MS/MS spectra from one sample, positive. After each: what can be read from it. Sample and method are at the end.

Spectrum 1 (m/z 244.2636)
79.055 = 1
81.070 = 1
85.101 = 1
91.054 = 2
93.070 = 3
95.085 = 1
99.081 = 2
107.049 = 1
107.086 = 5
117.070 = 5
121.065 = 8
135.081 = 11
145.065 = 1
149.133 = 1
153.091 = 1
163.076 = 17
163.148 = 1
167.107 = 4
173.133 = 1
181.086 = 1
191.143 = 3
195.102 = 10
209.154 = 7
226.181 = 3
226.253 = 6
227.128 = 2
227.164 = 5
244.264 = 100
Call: Losses from the precursor: H2O to 226.253. Fragments with one fitting formula: 85.101 C6H13+. No confident formula. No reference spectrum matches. tR 8.9 min.

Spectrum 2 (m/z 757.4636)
81.070 = 1 = C6H9+
93.070 = 2 = C7H9+
98.096 = 2 = C6H12N+
112.112 = 2 = C7H14N+
248.201 = 3 = C16H26NO+
643.410 = 2 = C40H55N2O5+
661.424 = 4
679.433 = 13 = C40H59N2O7+ loss of C2H6O3
697.443 = 30 = C40H61N2O8+ loss of C2H4O2
739.454 = 11 = C42H63N2O9+ loss of H2O
757.464 = 100 = precursor
Call: Likely formula C42H64N2O10 ([M+H]+, ion C42H65N2O10+). (p = 0.71). tR 8.9 min.
Possible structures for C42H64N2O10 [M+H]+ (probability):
- CNCCNCC1(O)C2OC(=O)C=C2C2C(CC3(O)C2(C)CCC2C3(O)CC3CC(C(C)C4CCCC4)CCC4C(O)CCC2(C=O)C34OC(C)=O)C1O (in silico) (0.05)
- CNCCNCC1(O)C2OC(=O)C=C2C2C(CC3(OC(C)=O)C2(C)CCC2C3(O)CC3CC(C(C)C4CCCC4)CCC4C(O)CCC2(C=O)C34O)C1O (in silico) (0.03)
- CNCCNCC1(O)C2OC(=O)C=C2C2C(CC3(O)C2(C)CCC2C3(O)CC3CC(C(C)C4CCCC4)CCC4C(OC(C)=O)CCC2(C=O)C34O)C1O (in silico) (0.03)
- not listed (0.89)

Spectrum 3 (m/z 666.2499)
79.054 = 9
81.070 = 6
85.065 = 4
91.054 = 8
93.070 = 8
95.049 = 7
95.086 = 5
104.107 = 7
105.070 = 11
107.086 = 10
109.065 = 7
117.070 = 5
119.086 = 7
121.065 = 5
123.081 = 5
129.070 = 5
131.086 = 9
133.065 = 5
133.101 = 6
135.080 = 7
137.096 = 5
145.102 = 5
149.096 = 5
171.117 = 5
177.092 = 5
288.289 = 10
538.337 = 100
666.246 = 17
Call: Fragments with one fitting formula: 171.117 C13H15+, 135.080 C9H11O+, 133.101 C10H13+, 133.065 C9H9O+, 131.086 C10H11+, 119.086 C9H11+, 109.065 C7H9O+, 107.086 C8H11+, 105.070 C8H9+, 104.107 C5H14NO+, 95.049 C6H7O+, 93.070 C7H9+, 91.054 C7H7+, 81.070 C6H9+, 79.054 C6H7+. No confident formula. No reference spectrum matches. tR 8.7 min.

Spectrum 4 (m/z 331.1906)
81.070 = 43 = C6H9+
85.101 = 29 = C6H13+
93.070 = 48 = C7H9+
95.086 = 62 = C7H11+
105.070 = 30 = C8H9+
107.086 = 41 = C8H11+
109.101 = 26 = C8H13+
113.096 = 32 = C7H13O+
119.086 = 41 = C9H11+
121.101 = 50 = C9H13+
131.086 = 28 = C10H11+
133.101 = 30 = C10H13+
139.112 = 37 = C9H15O+
143.086 = 27 = C11H11+
147.081 = 27 = C10H11O+
147.117 = 35 = C11H15+
157.101 = 28 = C12H13+
175.076 = 37 = C11H11O2+
177.091 = 32 = C11H13O2+
229.123 = 28 = C15H17O2+
271.134 = 30 = C17H19O3+ loss of C3H8O
271.167 = 28
277.217 = 61
285.185 = 30 = C19H25O2+ loss of CH2O2
295.227 = 100
299.101 = 36
313.180 = 46 = C20H25O3+ loss of H2O
331.191 = 97 = precursor
Call: Composition C20H27O4+; not identified further. (p = 1.00). tR 8.9 min.

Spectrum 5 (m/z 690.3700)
81.070 = 30 = C6H9+
85.029 = 34 = C4H5O2+
91.039 = 28 = C3H7O3+
91.054 = 27 = C7H7+
93.070 = 26 = C7H9+
95.086 = 31 = C7H11+
97.028 = 25 = C5H5O2+
105.070 = 33 = C8H9+
107.086 = 24 = C8H11+
119.086 = 38 = C9H11+
121.101 = 30 = C9H13+
127.039 = 21 = C6H7O3+
131.086 = 43 = C10H11+
133.101 = 35 = C10H13+
145.050 = 28 = C6H9O4+
145.101 = 44 = C11H13+
157.101 = 22 = C12H13+
159.117 = 40 = C12H15+
161.133 = 23 = C12H17+
169.101 = 31 = C13H13+
173.133 = 49 = C13H17+
175.148 = 22 = C13H19+
183.117 = 27 = C14H15+
213.164 = 26 = C16H21+
215.180 = 100 = C16H23+
229.195 = 44 = C17H25+
239.180 = 63 = C18H23+
257.190 = 66 = C18H25O+
Call: Best ion formula, uncertain: C33H56NO14+. tR 9.1 min.

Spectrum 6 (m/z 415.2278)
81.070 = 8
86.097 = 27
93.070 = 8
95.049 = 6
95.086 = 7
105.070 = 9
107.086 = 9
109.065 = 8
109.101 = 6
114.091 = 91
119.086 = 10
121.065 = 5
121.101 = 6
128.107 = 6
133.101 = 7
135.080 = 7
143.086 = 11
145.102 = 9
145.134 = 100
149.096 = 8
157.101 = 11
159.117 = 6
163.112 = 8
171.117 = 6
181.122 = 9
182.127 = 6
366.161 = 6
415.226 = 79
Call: Fragments with one fitting formula: 171.117 C13H15+, 163.112 C11H15O+, 159.117 C12H15+, 157.101 C12H13+, 149.096 C10H13O+, 145.134 C7H17N2O+, 143.086 C11H11+, 135.080 C9H11O+, 133.101 C10H13+, 128.107 C7H14NO+, 121.101 C9H13+, 121.065 C8H9O+, 119.086 C9H11+, 114.091 C6H12NO+, 109.101 C8H13+, 109.065 C7H9O+, 107.086 C8H11+, 105.070 C8H9+, 95.086 C7H11+, 95.049 C6H7O+, 93.070 C7H9+, 86.097 C5H12N+, 81.070 C6H9+. Often a marker: 86.097 (leucine or isoleucine immonium); isomers are possible. No confident formula. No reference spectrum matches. tR 8.7 min.

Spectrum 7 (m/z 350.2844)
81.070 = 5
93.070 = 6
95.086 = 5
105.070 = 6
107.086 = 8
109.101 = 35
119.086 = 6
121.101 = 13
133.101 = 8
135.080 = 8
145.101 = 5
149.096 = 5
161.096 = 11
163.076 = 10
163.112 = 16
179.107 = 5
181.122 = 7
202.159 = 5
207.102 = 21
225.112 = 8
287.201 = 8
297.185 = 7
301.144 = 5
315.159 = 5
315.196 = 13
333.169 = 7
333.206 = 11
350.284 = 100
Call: Fragments with one fitting formula: 149.096 C10H13O+, 145.101 C11H13+, 135.080 C9H11O+, 133.101 C10H13+, 121.101 C9H13+, 119.086 C9H11+, 109.101 C8H13+, 107.086 C8H11+, 105.070 C8H9+, 95.086 C7H11+, 93.070 C7H9+, 81.070 C6H9+. No confident formula. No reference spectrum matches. tR 9.1 min.

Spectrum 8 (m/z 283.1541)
107.086 = 20 = C8H11+
109.065 = 14 = C7H9O+
109.101 = 14 = C8H13+
121.101 = 20 = C9H13+
131.086 = 32 = C10H11+
135.080 = 18 = C9H11O+
145.101 = 30 = C11H13+
149.096 = 25 = C10H13O+
155.085 = 29 = C12H11+
159.081 = 46
159.117 = 15 = C12H15+
163.076 = 29 = C10H11O2+
163.112 = 22 = C11H15O+
173.096 = 79 = C12H13O+
177.091 = 21 = C11H13O2+
191.070 = 58
191.107 = 53 = C12H15O2+ loss of C3H8O3
201.091 = 100 = C13H13O2+ loss of C2H10O3
205.122 = 25 = C13H17O2+ loss of C2H6O3
209.081 = 14 = C11H13O4+ loss of C4H10O
209.116 = 19
219.102 = 44 = C13H15O3+ loss of C2H8O2
223.097 = 35 = C12H15O4+ loss of C3H8O
223.132 = 34
233.117 = 48 = C14H17O3+ loss of CH6O2
251.090 = 24
251.130 = 25
265.181 = 14
Call: Likely formula C15H22O5 ([M+H]+, ion C15H23O5+). (p = 0.85). tR 8.8 min.

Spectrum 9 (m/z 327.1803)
81.070 = 12 = C6H9+
93.070 = 9 = C7H9+
95.086 = 12 = C7H11+
107.086 = 10 = C8H11+
119.086 = 12 = C9H11+
123.080 = 10 = C8H11O+
133.101 = 13 = C10H13+
147.081 = 13 = C10H11O+
151.076 = 9 = C9H11O2+
158.117 = 9
161.096 = 13 = C11H13O+
171.117 = 10 = C13H15+
173.096 = 11 = C12H13O+
175.076 = 11 = C11H11O2+
179.107 = 12 = C11H15O2+
189.091 = 17
189.128 = 13 = C13H17O+
203.070 = 10
203.107 = 9
207.102 = 100 = C12H15O3+
217.122 = 20 = C14H17O2+
231.138 = 9 = C15H19O2+ loss of C2H8O4
235.096 = 44
235.131 = 9
245.117 = 9 = C15H17O3+ loss of C2H10O3
249.149 = 14 = C15H21O3+ loss of C2H6O3
253.106 = 39
277.145 = 20 = C16H21O4+ loss of CH6O2
Call: Likely formula C17H26O6 ([M+H]+, ion C17H27O6+). (p = 0.82). tR 8.7 min.

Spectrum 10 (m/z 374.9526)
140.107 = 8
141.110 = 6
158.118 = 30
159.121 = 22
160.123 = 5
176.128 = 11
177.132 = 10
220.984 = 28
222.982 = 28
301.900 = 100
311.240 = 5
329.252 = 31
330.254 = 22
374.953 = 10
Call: Fragments with one fitting formula: 158.118 C8H16NO2+, 140.107 C8H14NO+. No confident formula. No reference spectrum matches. tR 8.8 min.

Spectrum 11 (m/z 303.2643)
81.070 = 5 = C6H9+
95.086 = 5 = C7H11+
107.086 = 5 = C8H11+
121.101 = 4 = C9H13+
163.148 = 8 = C12H19+
173.096 = 4
173.133 = 5
180.175 = 9
181.159 = 4
201.128 = 4
208.170 = 7 = C13H22NO+ loss of C3H13NO2
225.128 = 5
226.180 = 100 = C13H24NO2+ loss of C3H11NO
243.138 = 8
257.153 = 5
258.206 = 19 = C14H28NO3+ loss of C2H7N
259.191 = 9
285.149 = 8
285.184 = 4
Call: Best ion formula, uncertain: C16H35N2O3+. (p = 0.60). tR 9.0 min.

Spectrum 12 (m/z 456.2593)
81.070 = 51 = C6H9+
95.049 = 56 = C6H7O+
95.086 = 56 = C7H11+
107.086 = 71 = C8H11+
109.065 = 61 = C7H9O+
119.086 = 56 = C9H11+
121.101 = 51 = C9H13+
123.081 = 61 = C8H11O+
161.096 = 53 = C11H13O+
215.107 = 51 = C14H15O2+
217.122 = 50 = C14H17O2+
241.124 = 51
245.117 = 52 = C15H17O3+
301.144 = 59
315.123 = 51
329.138 = 61
329.175 = 72 = C20H25O4+
343.191 = 55 = C21H27O4+
347.149 = 67
361.162 = 74
371.186 = 67 = C22H27O5+ loss of CH11NO3
375.143 = 55
379.173 = 67
389.151 = 63
389.202 = 100
407.163 = 97
407.208 = 79
421.176 = 54
Call: Best ion formula, uncertain: C23H38NO8+. (p = 0.54). tR 8.8 min.

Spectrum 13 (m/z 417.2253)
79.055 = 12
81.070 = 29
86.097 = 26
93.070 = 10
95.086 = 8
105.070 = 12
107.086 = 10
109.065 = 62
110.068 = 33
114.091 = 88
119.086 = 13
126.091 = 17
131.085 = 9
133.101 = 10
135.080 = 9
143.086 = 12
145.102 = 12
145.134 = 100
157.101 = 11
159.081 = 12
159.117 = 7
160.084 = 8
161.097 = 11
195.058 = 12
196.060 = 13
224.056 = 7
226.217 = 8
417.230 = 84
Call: Fragments with one fitting formula: 159.117 C12H15+, 157.101 C12H13+, 145.134 C7H17N2O+, 145.102 C11H13+, 143.086 C11H11+, 135.080 C9H11O+, 133.101 C10H13+, 131.085 C10H11+, 126.091 C7H12NO+, 119.086 C9H11+, 114.091 C6H12NO+, 109.065 C7H9O+, 107.086 C8H11+, 105.070 C8H9+, 95.086 C7H11+, 93.070 C7H9+, 86.097 C5H12N+, 81.070 C6H9+, 79.055 C6H7+. Often a marker: 86.097 (leucine or isoleucine immonium); isomers are possible. No confident formula. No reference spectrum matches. tR 8.7 min.

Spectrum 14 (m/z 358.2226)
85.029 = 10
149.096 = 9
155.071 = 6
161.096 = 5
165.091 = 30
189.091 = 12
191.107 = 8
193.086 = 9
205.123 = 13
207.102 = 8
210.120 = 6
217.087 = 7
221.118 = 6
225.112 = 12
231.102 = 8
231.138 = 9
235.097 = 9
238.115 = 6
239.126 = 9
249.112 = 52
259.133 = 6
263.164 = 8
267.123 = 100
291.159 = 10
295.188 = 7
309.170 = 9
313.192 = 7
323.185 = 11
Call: Likely formula C18H28O6 ([M+NH4]+, ion C18H32NO6+). Much of the strong signal is not assigned to this ion. tR 9.1 min.

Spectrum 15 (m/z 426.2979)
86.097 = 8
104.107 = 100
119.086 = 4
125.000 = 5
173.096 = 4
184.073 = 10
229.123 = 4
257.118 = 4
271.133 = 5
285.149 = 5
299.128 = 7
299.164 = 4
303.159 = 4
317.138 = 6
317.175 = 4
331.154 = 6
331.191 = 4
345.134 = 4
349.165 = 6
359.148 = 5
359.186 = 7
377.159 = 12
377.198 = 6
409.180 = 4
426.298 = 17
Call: Fragments with one fitting formula: 104.107 C5H14NO+, 86.097 C5H12N+. Often a marker: 104.107 (choline); isomers are possible. Candidate ion formulas, none certain: C20H45NO6P+ 0.14. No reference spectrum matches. tR 8.8 min.

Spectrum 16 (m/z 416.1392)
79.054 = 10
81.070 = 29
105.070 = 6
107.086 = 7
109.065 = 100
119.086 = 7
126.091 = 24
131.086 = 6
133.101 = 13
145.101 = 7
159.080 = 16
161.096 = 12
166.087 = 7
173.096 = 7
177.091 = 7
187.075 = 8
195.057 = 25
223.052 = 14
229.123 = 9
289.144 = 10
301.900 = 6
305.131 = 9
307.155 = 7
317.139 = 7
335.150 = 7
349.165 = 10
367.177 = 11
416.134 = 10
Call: Fragments with one fitting formula: 166.087 C9H12NO2+, 145.101 C11H13+, 133.101 C10H13+, 131.086 C10H11+, 126.091 C7H12NO+, 119.086 C9H11+, 109.065 C7H9O+, 107.086 C8H11+, 105.070 C8H9+, 81.070 C6H9+, 79.054 C6H7+. No confident formula. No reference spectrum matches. tR 8.8 min.

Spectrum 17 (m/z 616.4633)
97.065 = 4 = C6H9O+
99.081 = 4 = C6H11O+
115.075 = 15 = C6H11O2+
117.091 = 100 = C6H13O2+
175.133 = 41 = C9H19O3+
233.175 = 15 = C12H25O4+
236.150 = 5 = C10H22NO5+
470.348 = 11
488.359 = 27
Call: [M+NH4]+ of C30H62O11; probably PPG (10), CC(O)COC(C)COC(C)COC(C)COC(C)COC(C)COC(C)COC(C)COC(C)COC(C)CO or a near isomer. (p = 0.82). tR 9.0 min.
Possible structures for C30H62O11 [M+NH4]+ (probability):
- PPG (10), CC(O)COC(C)COC(C)COC(C)COC(C)COC(C)COC(C)COC(C)COC(C)COC(C)CO (0.38)
- not listed (0.62)

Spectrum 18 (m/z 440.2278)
95.086 = 36 = C7H11+
107.086 = 37 = C8H11+
121.101 = 37 = C9H13+
133.101 = 39 = C10H13+
135.080 = 39 = C9H11O+
161.096 = 38 = C11H13O+
169.101 = 36 = C13H13+
171.117 = 37 = C13H15+
225.128 = 42 = C16H17O+
243.138 = 43 = C16H19O2+
253.123 = 37
271.133 = 48
285.148 = 58
299.128 = 50
299.164 = 37 = C19H23O3+
313.143 = 70 = C19H21O4+
327.159 = 41 = C20H23O4+
331.154 = 72 = C19H23O5+
341.139 = 39 = C20H21O5+ loss of C2H13NO3
345.169 = 77 = C20H25O5+ loss of C2H9NO3
349.165 = 37 = C19H25O6+ loss of C3H9NO2
359.149 = 51 = C20H23O6+ loss of C2H11NO2
363.180 = 53 = C20H27O6+ loss of C2H7NO2
373.164 = 80 = C21H25O6+ loss of CH9NO2
377.197 = 37 = C21H29O6+ loss of CH5NO2
391.174 = 100
405.188 = 61
423.201 = 53 = C22H31O8+ loss of NH3
Call: Likely formula C22H30O8 ([M+NH4]+, ion C22H34NO8+). (p = 0.95). tR 8.7 min.

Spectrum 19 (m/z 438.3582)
81.070 = 6 = C6H9+
84.081 = 28 = C5H10N+
93.070 = 8 = C7H9+
95.086 = 7 = C7H11+
107.086 = 6 = C8H11+
109.101 = 7 = C8H13+
114.092 = 6 = C6H12NO+
121.101 = 7 = C9H13+
133.101 = 6 = C10H13+
143.118 = 22
144.122 = 8
264.269 = 100 = C18H34N+
293.154 = 5
311.165 = 8
325.181 = 6
329.139 = 6
339.160 = 7
343.155 = 6
343.192 = 7
353.176 = 5
361.164 = 5
371.187 = 10
389.159 = 9
389.198 = 14
403.216 = 10
420.348 = 46 = C26H46NO3+ loss of H2O
421.186 = 5
438.359 = 90 = precursor
Call: Composition C26H48NO4+; not identified further. This scan alone may not settle the call. (p = 0.97). tR 9.0 min.

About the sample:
Source given for the study: Ocean Environmental Samples
Mass spectrometer: Q Exactive
This injection: method: Q Exactive LC-MS
Data set: 220420 PlumesBlooms EnvMetabOrbi
Keywords: Ocean
Accession: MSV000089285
